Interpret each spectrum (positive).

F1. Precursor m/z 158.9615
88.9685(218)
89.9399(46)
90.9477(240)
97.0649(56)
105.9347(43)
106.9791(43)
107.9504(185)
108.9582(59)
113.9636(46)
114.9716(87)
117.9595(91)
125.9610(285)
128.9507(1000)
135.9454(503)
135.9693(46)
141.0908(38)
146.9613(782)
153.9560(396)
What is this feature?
Reads as inorganic or metal-containing ion. Confidence 0.80. It comes off at 8.5 min.

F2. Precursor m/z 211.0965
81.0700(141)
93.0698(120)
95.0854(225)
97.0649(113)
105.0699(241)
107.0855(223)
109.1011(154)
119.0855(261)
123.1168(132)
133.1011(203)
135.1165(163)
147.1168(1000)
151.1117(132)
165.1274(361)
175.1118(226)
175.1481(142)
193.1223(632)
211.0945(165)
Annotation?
The ion is C11H15O4+. It comes off at 8.6 min.

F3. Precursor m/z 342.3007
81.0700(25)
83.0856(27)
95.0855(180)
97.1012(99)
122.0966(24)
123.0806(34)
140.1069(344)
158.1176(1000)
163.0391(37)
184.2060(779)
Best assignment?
The ion is C20H40NO3+. This scan alone may not settle the call. Confidence 0.92. It comes off at 8.7 min.
Peak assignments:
  95.0855 = C7H11+
  97.1012 = C7H13+
  140.1069 = C8H14NO+
  158.1176 = C8H16NO2+ (loss of C12H24O)
  184.2060 = C12H26N+ (loss of C8H14O3)

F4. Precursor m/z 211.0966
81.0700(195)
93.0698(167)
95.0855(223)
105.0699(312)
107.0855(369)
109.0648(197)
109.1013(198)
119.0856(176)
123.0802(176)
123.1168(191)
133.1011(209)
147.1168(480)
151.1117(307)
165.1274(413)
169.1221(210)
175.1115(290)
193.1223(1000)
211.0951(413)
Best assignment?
The ion is C11H15O4+. Confidence 0.99. It comes off at 8.9 min.
Peak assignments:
  81.0700 = C6H9+ (loss of C5H6O4)
  93.0698 = C7H9+ (loss of C4H6O4)
  95.0855 = C7H11+ (loss of C4H4O4)
  105.0699 = C8H9+ (loss of C3H6O4)
  107.0855 = C8H11+ (loss of C3H4O4)
  109.0648 = C7H9O+ (loss of C4H6O3)
  109.1013 = C8H13+ (loss of C3H2O4)
  119.0856 = C9H11+ (loss of C2H4O4)
  123.0802 = C8H11O+ (loss of C3H4O3)
  123.1168 = C9H15+ (loss of C2O4)
  133.1011 = C10H13+ (loss of CH2O4)
  211.0951 = precursor

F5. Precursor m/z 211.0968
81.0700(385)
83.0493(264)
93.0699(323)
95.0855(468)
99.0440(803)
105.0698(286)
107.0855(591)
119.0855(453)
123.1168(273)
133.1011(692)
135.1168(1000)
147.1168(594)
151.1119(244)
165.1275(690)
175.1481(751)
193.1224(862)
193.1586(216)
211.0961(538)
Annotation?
Best ion formula, uncertain: C11H15O4+. Confidence 0.90. It comes off at 9.0 min.
Peak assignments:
  81.0700 = C6H9+ (loss of C5H6O4)
  83.0493 = C5H7O+ (loss of C6H8O3)
  93.0699 = C7H9+ (loss of C4H6O4)
  95.0855 = C7H11+ (loss of C4H4O4)
  99.0440 = C5H7O2+ (loss of C6H8O2)
  105.0698 = C8H9+ (loss of C3H6O4)
  107.0855 = C8H11+ (loss of C3H4O4)
  119.0855 = C9H11+ (loss of C2H4O4)
  123.1168 = C9H15+ (loss of C2O4)
  133.1011 = C10H13+ (loss of CH2O4)
  211.0961 = precursor

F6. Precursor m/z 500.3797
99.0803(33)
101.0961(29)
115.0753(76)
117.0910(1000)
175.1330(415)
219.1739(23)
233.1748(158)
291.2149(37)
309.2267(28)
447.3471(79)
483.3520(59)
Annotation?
Likely PPG (8), CC(O)COC(C)COC(C)COC(C)COC(C)COC(C)COC(C)COC(C)CO (C24H50O9, [M+NH4]+). Likely class: Organooxygen compounds. Confidence 0.77. It comes off at 9.0 min.
Peak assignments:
  115.0753 = C6H11O2+
  117.0910 = C6H13O2+
  175.1330 = C9H19O3+
  233.1748 = C12H25O4+
  483.3520 = C24H51O9+ (loss of NH3)
Structure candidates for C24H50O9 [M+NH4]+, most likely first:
  PPG (8), CC(O)COC(C)COC(C)COC(C)COC(C)COC(C)COC(C)COC(C)CO, p=0.77
  OCCCOCCCOCCCOCCCOCCCOCCCOCCCOCCCO, p=0.05
  CC(O)COC(C)COC(C)COC(C)COCC(C)OCC(C)OCC(C)OCC(C)O, p=0.04
  not listed, p=0.14

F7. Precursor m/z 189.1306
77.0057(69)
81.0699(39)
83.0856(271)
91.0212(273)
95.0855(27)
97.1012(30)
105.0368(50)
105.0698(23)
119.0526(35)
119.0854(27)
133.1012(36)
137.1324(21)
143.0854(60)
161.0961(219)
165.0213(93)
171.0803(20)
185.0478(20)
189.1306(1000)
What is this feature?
Tentatively 1-hydroxysulfanyldec-1-ene, CCCCCCCCC=CSO or a related isomer (C10H20OS, [M+H]+). Confidence 0.53. It comes off at 9.0 min.
Peak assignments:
  77.0057 = C2H5OS+ (loss of C8H16)
  81.0699 = C6H9+ (loss of C4H12OS)
  83.0856 = C6H11+ (loss of C4H10OS)
  91.0212 = C3H7OS+ (loss of C7H14)
  95.0855 = C7H11+ (loss of C3H10OS)
  97.1012 = C7H13+ (loss of C3H8OS)
  105.0368 = C4H9OS+ (loss of C6H12)
  119.0526 = C5H11OS+ (loss of C5H10)
  137.1324 = C10H17+ (loss of H4OS)
  189.1306 = precursor
Structure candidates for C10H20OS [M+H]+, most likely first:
  1-hydroxysulfanyldec-1-ene, CCCCCCCCC=CSO, p=0.53
  not listed, p=0.47

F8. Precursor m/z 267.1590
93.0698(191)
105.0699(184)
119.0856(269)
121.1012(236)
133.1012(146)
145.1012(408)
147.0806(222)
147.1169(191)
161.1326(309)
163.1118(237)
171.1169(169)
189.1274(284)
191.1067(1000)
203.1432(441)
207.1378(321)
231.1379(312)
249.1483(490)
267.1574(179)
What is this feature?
The ion is C15H23O4+. This scan alone may not settle the call. Confidence 0.98. It comes off at 9.1 min.
Peak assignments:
  93.0698 = C7H9+ (loss of C8H14O4)
  105.0699 = C8H9+ (loss of C7H14O4)
  119.0856 = C9H11+ (loss of C6H12O4)
  121.1012 = C9H13+ (loss of C6H10O4)
  133.1012 = C10H13+ (loss of C5H10O4)
  145.1012 = C11H13+ (loss of C4H10O4)
  147.0806 = C10H11O+ (loss of C5H12O3)
  147.1169 = C11H15+ (loss of C4H8O4)
  161.1326 = C12H17+ (loss of C3H6O4)
  163.1118 = C11H15O+ (loss of C4H8O3)
  171.1169 = C13H15+ (loss of C2H8O4)
  189.1274 = C13H17O+ (loss of C2H6O3)
  191.1067 = C12H15O2+ (loss of C3H8O2)
  203.1432 = C14H19O+ (loss of CH2O2 + H2O)
  207.1378 = C13H19O2+ (loss of C2H4O2)
  231.1379 = C15H19O2+ (loss of 2 H2O)
  249.1483 = C15H21O3+ (loss of H2O)
  267.1574 = precursor

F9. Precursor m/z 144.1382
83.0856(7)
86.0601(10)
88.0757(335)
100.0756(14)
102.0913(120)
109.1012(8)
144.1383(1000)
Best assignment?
[M+H]+ of C8H17NO; best candidate, uncertain: Octanamide, CCCCCCCC(N)=O. Confidence 0.66. It comes off at 9.1 min.
Peak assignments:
  88.0757 = C4H10NO+ (loss of C4H8)
  100.0756 = C5H10NO+ (loss of C3H8)
  102.0913 = C5H12NO+ (loss of C3H6)
  144.1383 = precursor
Structure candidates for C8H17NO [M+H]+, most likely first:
  Octanamide, CCCCCCCC(N)=O, p=0.66
  not listed, p=0.34

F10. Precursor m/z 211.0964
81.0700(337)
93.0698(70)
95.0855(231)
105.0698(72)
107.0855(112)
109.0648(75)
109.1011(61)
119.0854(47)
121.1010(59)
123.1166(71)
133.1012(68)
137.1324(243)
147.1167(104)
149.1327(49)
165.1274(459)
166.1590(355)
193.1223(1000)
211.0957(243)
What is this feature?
Ion C11H15O4+, likely [M+H]+ of C11H14O4; structure open. Some main peaks are unassigned, so the spectrum may be mixed. It comes off at 9.2 min.

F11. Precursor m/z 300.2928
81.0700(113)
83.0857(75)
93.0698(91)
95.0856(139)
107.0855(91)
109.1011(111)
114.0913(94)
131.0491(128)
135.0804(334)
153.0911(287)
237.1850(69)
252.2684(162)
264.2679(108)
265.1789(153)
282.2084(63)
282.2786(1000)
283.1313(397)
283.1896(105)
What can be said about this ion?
Low-mass fragments fit 95.0856 C7H11+, 93.0698 C7H9+, 83.0857 C6H11+, 81.0700 C6H9+. It comes off at 9.3 min.

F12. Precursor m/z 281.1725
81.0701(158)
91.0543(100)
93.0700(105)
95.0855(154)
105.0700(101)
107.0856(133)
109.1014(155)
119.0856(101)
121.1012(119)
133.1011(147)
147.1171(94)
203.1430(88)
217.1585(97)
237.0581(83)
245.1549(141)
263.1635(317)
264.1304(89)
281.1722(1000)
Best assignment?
Low-mass fragments fit 109.1014 C8H13+, 95.0855 C7H11+, 81.0701 C6H9+. Ranked ion formulas (unconfirmed): C10H26N4O3P+ 0.32. It comes off at 9.3 min.

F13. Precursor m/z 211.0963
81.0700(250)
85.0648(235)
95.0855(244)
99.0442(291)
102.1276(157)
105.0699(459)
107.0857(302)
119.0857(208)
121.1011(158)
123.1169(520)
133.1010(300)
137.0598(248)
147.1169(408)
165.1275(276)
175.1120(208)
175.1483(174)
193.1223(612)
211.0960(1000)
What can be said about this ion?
Ion C11H15O4+, likely [M+H]+ of C11H14O4; structure open. Confidence 0.91. It comes off at 9.3 min.
Peak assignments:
  81.0700 = C6H9+ (loss of C5H6O4)
  85.0648 = C5H9O+ (loss of C6H6O3)
  95.0855 = C7H11+ (loss of C4H4O4)
  99.0442 = C5H7O2+ (loss of C6H8O2)
  105.0699 = C8H9+ (loss of C3H6O4)
  107.0857 = C8H11+ (loss of C3H4O4)
  119.0857 = C9H11+ (loss of C2H4O4)
  121.1011 = C9H13+ (loss of C2H2O4)
  123.1169 = C9H15+ (loss of C2O4)
  133.1010 = C10H13+ (loss of CH2O4)
  137.0598 = C8H9O2+ (loss of C3H6O2)
  211.0960 = precursor
Structure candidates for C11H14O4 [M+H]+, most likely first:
  Sinapyl alcohol, COc1cc(C=CCO)cc(OC)c1O, p=0.14
  not listed, p=0.86

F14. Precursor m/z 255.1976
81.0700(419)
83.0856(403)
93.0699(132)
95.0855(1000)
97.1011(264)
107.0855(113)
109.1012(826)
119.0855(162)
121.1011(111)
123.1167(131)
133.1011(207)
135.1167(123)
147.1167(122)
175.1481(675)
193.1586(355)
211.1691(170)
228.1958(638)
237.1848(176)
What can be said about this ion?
Low-mass fragments fit 81.0700 C6H9+. It comes off at 9.4 min.

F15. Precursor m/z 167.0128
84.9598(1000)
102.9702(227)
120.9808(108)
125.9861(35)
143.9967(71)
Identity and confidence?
Reads as inorganic or metal-containing ion. Confidence 0.80. It comes off at 9.4 min.
